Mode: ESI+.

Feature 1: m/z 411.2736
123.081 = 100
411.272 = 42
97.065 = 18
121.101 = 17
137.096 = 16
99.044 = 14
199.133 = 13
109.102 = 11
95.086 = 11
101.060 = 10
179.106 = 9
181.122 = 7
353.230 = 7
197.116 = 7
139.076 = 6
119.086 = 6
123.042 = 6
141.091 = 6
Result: Ion formula probably C23H39O6+. RT 8.6 min.
Peaks: 411.272: C23H39O6+ (precursor) | 199.133: C11H19O3+ | 181.122: C11H17O2+ | 141.091: C8H13O2+ | 139.076: C8H11O2+ | 119.086: C9H11+ | 109.102: C8H13+ | 101.060: C5H9O2+ | 99.044: C5H7O2+ | 97.065: C6H9O+ | 95.086: C7H11+

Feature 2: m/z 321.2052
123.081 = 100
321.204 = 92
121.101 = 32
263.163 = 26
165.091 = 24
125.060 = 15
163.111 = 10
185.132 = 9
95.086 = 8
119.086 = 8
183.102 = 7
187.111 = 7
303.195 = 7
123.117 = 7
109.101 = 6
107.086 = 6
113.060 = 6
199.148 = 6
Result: Candidate ion formulas, none certain: C19H29O4+ (72% of fragment height). Top candidate: [M+H]+ of C19H28O4. Under C19H29O4+: assigned ions: 303.195 C19H27O3+, 199.148 C15H19+, 187.111 C13H15O+, 183.102 C10H15O3+, 165.091 C10H13O2+, 163.111 C11H15O+, 125.060 C7H9O2+, 123.117 C9H15+, 119.086 C9H11+, 113.060 C6H9O2+, 109.101 C8H13+, 107.086 C8H11+, 95.086 C7H11+. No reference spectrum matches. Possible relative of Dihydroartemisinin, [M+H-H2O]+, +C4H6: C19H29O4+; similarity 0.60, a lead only. RT 8.5 min.

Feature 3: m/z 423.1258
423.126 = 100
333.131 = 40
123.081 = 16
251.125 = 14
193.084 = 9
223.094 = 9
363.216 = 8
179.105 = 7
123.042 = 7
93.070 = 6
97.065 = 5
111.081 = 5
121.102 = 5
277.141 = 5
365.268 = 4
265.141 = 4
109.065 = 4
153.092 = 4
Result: Ion formula probably C18H24NaO10+. Another ion of the same compound would help confirm this. RT 8.2 min.
Peaks: 423.126: C18H24NaO10+ (precursor) | 333.131: C16H22NaO6+ loss of C2H2O4 | 277.141: C14H22NaO4+ loss of C4H2O6 | 223.094: C10H16NaO4+ | 193.084: C9H14NaO3+ | 179.105: C9H16NaO2+ | 153.092: C9H13O2+ | 123.042: C5H8NaO2+ | 111.081: C7H11O+ | 109.065: C7H9O+ | 97.065: C6H9O+ | 93.070: C7H9+

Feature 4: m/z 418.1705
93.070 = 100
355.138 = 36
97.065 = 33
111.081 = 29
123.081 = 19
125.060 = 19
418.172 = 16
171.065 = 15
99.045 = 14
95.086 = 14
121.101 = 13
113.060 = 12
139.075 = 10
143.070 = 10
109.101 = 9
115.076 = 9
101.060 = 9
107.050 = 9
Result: Ion C18H28NO10+, likely [M+NH4]+ of C18H24O10; structure open. RT 8.2 min.
Peaks: 418.172: C18H28NO10+ (precursor) | 171.065: C8H11O4+ | 143.070: C7H11O3+ | 139.075: C8H11O2+ | 125.060: C7H9O2+ | 115.076: C6H11O2+ | 113.060: C6H9O2+ | 111.081: C7H11O+ | 109.101: C8H13+ | 107.050: C7H7O+ | 101.060: C5H9O2+ | 99.045: C5H7O2+ | 97.065: C6H9O+ | 95.086: C7H11+ | 93.070: C7H9+

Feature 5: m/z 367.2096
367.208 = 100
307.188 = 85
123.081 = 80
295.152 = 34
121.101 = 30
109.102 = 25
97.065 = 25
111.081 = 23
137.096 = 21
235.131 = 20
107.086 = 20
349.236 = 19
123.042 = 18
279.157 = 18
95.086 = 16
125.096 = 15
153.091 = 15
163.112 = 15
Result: Fragments with one fitting formula: 163.112 C11H15O+, 125.096 C8H13O+, 111.081 C7H11O+, 109.102 C8H13+, 107.086 C8H11+, 97.065 C6H9O+, 95.086 C7H11+. No confident formula. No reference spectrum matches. RT 8.2 min.

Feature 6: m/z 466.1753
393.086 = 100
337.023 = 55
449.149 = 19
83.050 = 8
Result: Ion formula probably C19H34NO8P2+. Another ion of the same compound would help confirm this. RT 8.3 min.
Peaks: 449.149: C19H31O8P2+ loss of NH3 | 393.086: C15H23O8P2+ loss of C4H11N | 337.023: C11H15O8P2+ loss of C8H19N | 83.050: C5H7O+

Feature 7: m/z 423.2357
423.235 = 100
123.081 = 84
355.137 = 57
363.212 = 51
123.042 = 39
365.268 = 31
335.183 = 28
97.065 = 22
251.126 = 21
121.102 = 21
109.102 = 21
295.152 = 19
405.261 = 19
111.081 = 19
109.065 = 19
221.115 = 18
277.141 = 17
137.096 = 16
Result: Ion formula probably C21H36NaO7+. Another ion of the same compound would help confirm this. RT 8.6 min.
Peaks: 423.235: C21H36NaO7+ (precursor) | 295.152: C14H24NaO5+ loss of C7H12O2 | 277.141: C14H22NaO4+ loss of C7H14O3 | 251.126: C12H20NaO4+ loss of C9H16O3 | 221.115: C11H18NaO3+ | 123.042: C5H8NaO2+ | 111.081: C7H11O+ | 109.102: C8H13+ | 109.065: C7H9O+ | 97.065: C6H9O+

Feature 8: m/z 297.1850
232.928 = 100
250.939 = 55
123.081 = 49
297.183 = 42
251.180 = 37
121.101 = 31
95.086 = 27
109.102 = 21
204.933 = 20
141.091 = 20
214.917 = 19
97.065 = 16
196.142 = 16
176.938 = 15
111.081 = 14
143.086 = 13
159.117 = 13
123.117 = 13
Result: The ion is C20H25O2+. RT 8.4 min.
Peaks: 297.183: C20H25O2+ (precursor) | 251.180: C19H23+ loss of CH2O2 | 159.117: C12H15+ loss of C8H10O2 | 143.086: C11H11+ loss of C9H14O2 | 141.091: C8H13O2+ loss of C12H12 | 123.117: C9H15+ loss of C11H10O2 | 111.081: C7H11O+ loss of C13H14O | 109.102: C8H13+ loss of C12H12O2 | 97.065: C6H9O+ | 95.086: C7H11+

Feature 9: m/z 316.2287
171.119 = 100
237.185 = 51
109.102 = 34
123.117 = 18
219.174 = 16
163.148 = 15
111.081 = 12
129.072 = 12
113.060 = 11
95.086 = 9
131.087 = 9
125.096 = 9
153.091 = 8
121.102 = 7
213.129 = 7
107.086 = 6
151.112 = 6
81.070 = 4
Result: Fragments with one fitting formula: 151.112 C10H15O+, 125.096 C8H13O+, 123.117 C9H15+, 113.060 C6H9O2+, 111.081 C7H11O+, 109.102 C8H13+, 107.086 C8H11+, 95.086 C7H11+. No confident formula. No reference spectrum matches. RT 8.7 min.

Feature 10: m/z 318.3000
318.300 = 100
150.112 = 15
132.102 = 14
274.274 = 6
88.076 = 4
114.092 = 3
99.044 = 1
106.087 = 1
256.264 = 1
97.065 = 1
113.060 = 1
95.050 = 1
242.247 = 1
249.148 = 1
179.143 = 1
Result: Ion C18H40NO3+, likely [M]+ of C18H40NO3; structure open. Class: Organonitrogen compounds. RT 8.5 min.
Peaks: 318.300: C18H40NO3+ (precursor) | 274.274: C16H36NO2+ loss of C2H4O | 256.264: C16H34NO+ loss of C2H6O2 | 150.112: C6H16NO3+ loss of C12H24 | 132.102: C6H14NO2+ loss of C12H26O | 114.092: C6H12NO+ | 113.060: C6H9O2+ | 106.087: C4H12NO2+ | 99.044: C5H7O2+ | 97.065: C6H9O+ | 95.050: C6H7O+ | 88.076: C4H10NO+
Possible structures for C18H40NO3 [M]+ (probability): 0.49 dodecyl-tris(2-hydroxyethyl)azanium, CCCCCCCCCCCC[N+](CCO)(CCO)CCO | 0.51 something else

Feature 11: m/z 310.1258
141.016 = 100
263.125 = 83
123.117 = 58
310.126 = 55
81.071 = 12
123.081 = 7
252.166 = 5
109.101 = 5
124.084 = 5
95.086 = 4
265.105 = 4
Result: Ion formula probably C13H21NNaO6+. RT 8.3 min.
Peaks: 310.126: C13H21NNaO6+ (precursor) | 265.105: C12H18NaO5+ loss of CH3NO | 141.016: C4H6NaO4+ loss of C9H15NO2 | 123.117: C9H15+ loss of C4H6NNaO6 | 109.101: C8H13+ | 95.086: C7H11+ | 81.071: C6H9+

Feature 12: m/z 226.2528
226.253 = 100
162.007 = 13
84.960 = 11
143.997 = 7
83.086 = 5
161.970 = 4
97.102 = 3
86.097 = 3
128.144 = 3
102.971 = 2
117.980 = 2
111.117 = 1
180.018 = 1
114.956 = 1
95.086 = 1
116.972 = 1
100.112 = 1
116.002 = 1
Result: Ion formula probably C15H32N+. RT 8.6 min.

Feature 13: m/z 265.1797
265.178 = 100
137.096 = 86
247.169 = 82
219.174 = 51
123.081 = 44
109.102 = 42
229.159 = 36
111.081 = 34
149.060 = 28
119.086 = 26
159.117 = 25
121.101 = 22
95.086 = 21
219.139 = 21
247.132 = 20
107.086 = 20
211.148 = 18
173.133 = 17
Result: Mass differences fit H2O to 247.169, 2 H2O to 229.159, CH2O2 to 219.174, C2H6O to 219.139. Fragments with one fitting formula: 173.133 C13H17+, 119.086 C9H11+, 111.081 C7H11O+, 109.102 C8H13+, 107.086 C8H11+, 95.086 C7H11+. No confident formula. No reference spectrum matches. RT 8.6 min.

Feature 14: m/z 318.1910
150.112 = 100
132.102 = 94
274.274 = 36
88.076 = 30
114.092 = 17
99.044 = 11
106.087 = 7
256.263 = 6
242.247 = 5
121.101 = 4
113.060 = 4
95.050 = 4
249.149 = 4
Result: Ion formula probably C15H28NO6+. This spectrum alone may not be enough to confirm it. RT 8.5 min.
Peaks: 150.112: C6H16NO3+ loss of C9H12O3 | 113.060: C6H9O2+ | 99.044: C5H7O2+ | 95.050: C6H7O+

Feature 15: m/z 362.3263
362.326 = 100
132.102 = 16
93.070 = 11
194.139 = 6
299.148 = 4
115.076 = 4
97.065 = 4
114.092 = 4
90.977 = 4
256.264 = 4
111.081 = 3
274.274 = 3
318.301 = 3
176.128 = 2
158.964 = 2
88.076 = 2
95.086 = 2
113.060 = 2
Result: Ion C20H44NO4+, likely [M+H]+ of C20H43NO4; structure open. RT 8.7 min.
Peaks: 362.326: C20H44NO4+ (precursor) | 318.301: C18H40NO3+ loss of C2H4O | 274.274: C16H36NO2+ loss of C4H8O2 | 256.264: C16H34NO+ loss of C4H10O3 | 194.139: C8H20NO4+ loss of C12H24 | 176.128: C8H18NO3+ loss of C12H26O | 132.102: C6H14NO2+ | 115.076: C6H11O2+ | 114.092: C6H12NO+ | 113.060: C6H9O2+ | 111.081: C7H11O+ | 97.065: C6H9O+ | 95.086: C7H11+ | 93.070: C7H9+ | 88.076: C4H10NO+

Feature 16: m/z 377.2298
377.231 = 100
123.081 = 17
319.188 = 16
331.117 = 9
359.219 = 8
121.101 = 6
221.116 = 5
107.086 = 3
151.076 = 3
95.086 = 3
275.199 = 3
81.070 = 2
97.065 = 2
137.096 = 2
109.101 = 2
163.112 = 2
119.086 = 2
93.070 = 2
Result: Ion formula probably C20H34NaO5+. RT 8.7 min.
Peaks: 377.231: C20H34NaO5+ (precursor) | 319.188: C17H28NaO4+ loss of C3H6O | 275.199: C16H28NaO2+ loss of C4H6O3 | 221.116: C11H18NaO3+ loss of C9H16O2 | 163.112: C11H15O+ | 151.076: C9H11O2+ | 119.086: C9H11+ | 109.101: C8H13+ | 107.086: C8H11+ | 97.065: C6H9O+ | 95.086: C7H11+ | 93.070: C7H9+ | 81.070: C6H9+

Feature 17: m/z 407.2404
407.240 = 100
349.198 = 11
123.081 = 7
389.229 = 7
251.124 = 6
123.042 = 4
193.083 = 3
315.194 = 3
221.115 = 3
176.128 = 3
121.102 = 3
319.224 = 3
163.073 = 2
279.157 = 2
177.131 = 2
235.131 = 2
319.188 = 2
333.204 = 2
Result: Ion C21H36NaO6+, likely [M+Na]+ of C21H36O6; structure open. RT 8.5 min.
Peaks: 407.240: C21H36NaO6+ (precursor) | 333.204: C18H30NaO4+ loss of C3H6O2 | 319.224: C18H32NaO3+ loss of C3H4O3 | 319.188: C17H28NaO4+ loss of C4H8O2 | 315.194: C18H28NaO3+ loss of C3H8O3 | 279.157: C14H24NaO4+ loss of C7H12O2 | 235.131: C12H20NaO3+ loss of C9H16O3 | 221.115: C11H18NaO3+ loss of C10H18O3 | 193.083: C9H14NaO3+ | 163.073: C8H12NaO2+ | 123.042: C5H8NaO2+

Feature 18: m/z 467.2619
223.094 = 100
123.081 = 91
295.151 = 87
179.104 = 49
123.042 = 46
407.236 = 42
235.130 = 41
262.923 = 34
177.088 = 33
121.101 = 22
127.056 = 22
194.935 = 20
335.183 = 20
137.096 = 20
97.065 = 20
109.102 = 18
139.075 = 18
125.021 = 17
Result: Ion formula probably C23H40NaO8+. RT 8.6 min.
Peaks: 335.183: C17H28NaO5+ loss of C6H12O3 | 295.151: C14H24NaO5+ loss of C9H16O3 | 235.130: C12H20NaO3+ | 223.094: C10H16NaO4+ | 179.104: C9H16NaO2+ | 177.088: C9H14NaO2+ | 139.075: C8H11O2+ | 125.021: C4H6NaO3+ | 123.042: C5H8NaO2+ | 109.102: C8H13+ | 97.065: C6H9O+

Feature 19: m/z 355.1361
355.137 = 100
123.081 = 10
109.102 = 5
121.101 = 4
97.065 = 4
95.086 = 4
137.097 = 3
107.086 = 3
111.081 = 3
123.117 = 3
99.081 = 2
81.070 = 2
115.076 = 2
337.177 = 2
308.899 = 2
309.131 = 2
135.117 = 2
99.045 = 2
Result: Ion C15H24NaO8+, likely [M+Na]+ of C15H24O8; structure open. Another ion of the same compound would help confirm this. RT 8.7 min.
Peaks: 355.137: C15H24NaO8+ (precursor) | 309.131: C14H22NaO6+ loss of CH2O2 | 135.117: C10H15+ | 123.117: C9H15+ | 115.076: C6H11O2+ | 111.081: C7H11O+ | 109.102: C8H13+ | 107.086: C8H11+ | 99.081: C6H11O+ | 99.045: C5H7O2+ | 97.065: C6H9O+ | 95.086: C7H11+ | 81.070: C6H9+

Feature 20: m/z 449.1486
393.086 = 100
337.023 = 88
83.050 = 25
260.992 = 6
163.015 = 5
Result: Ion C19H31O8P2+, likely [M+H]+ of C19H30O8P2; structure open. RT 8.3 min.
Peaks: 393.086: C15H23O8P2+ loss of C4H8 | 337.023: C11H15O8P2+ loss of C8H16 | 260.992: C5H11O8P2+ loss of C14H20 | 163.015: C5H8O4P+ | 83.050: C5H7O+
Possible structures for C19H30O8P2 [M+H]+ (probability): 0.51 CC(C)(C)c1ccc(OP2(=O)OCC3(COP(=O)(O)OC3)CO2)c(C(C)(C)C)c1 | 0.49 something else

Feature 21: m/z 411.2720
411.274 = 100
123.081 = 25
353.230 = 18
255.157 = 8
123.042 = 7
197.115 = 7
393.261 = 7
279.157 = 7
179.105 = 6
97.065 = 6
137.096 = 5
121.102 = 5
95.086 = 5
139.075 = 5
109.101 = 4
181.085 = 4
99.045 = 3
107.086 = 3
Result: Ion formula probably C23H39O6+. RT 8.2 min.
Peaks: 411.274: C23H39O6+ (precursor) | 139.075: C8H11O2+ | 109.101: C8H13+ | 107.086: C8H11+ | 99.045: C5H7O2+ | 97.065: C6H9O+ | 95.086: C7H11+

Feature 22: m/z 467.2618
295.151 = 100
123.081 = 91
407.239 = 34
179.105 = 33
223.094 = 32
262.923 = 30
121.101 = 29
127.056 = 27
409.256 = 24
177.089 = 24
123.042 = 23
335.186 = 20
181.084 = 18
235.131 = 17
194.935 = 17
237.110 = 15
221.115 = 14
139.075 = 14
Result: Ion formula probably C23H40NaO8+. RT 8.2 min.
Peaks: 409.256: C21H38NaO6+ loss of C2H2O2 | 295.151: C14H24NaO5+ loss of C9H16O3 | 237.110: C11H18NaO4+ | 235.131: C12H20NaO3+ | 223.094: C10H16NaO4+ | 221.115: C11H18NaO3+ | 181.084: C8H14NaO3+ | 179.105: C9H16NaO2+ | 177.089: C9H14NaO2+ | 139.075: C8H11O2+ | 123.042: C5H8NaO2+

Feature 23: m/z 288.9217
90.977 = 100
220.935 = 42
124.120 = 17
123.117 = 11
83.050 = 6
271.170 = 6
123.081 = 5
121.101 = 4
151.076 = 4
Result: Fragments with one fitting formula: 83.050 C5H7O+. No confident formula. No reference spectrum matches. RT 8.3 min.

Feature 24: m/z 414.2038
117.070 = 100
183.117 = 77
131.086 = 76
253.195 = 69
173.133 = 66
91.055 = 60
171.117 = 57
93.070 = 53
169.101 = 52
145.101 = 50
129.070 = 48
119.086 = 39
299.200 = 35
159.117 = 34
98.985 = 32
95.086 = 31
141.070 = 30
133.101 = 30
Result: Fragments with one fitting formula: 173.133 C13H17+, 171.117 C13H15+, 159.117 C12H15+, 145.101 C11H13+, 141.070 C11H9+, 133.101 C10H13+, 131.086 C10H11+, 129.070 C10H9+, 119.086 C9H11+, 117.070 C9H9+, 95.086 C7H11+, 93.070 C7H9+, 91.055 C7H7+. Often a marker: 91.055 (benzyl or tropylium); isomers are possible. No confident formula. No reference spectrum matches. RT 8.6 min.

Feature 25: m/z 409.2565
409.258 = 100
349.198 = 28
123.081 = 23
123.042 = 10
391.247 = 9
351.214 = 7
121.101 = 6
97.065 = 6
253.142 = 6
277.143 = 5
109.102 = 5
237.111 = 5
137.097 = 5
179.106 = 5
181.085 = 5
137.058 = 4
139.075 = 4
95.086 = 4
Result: Mass differences fit H2O to 391.247. Fragments with one fitting formula: 97.065 C6H9O+. No confident formula. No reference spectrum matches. RT 8.4 min.

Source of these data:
Source given for the study: environmental samples
MS platform: Q Exactive
Sample: method: positive mode
Project: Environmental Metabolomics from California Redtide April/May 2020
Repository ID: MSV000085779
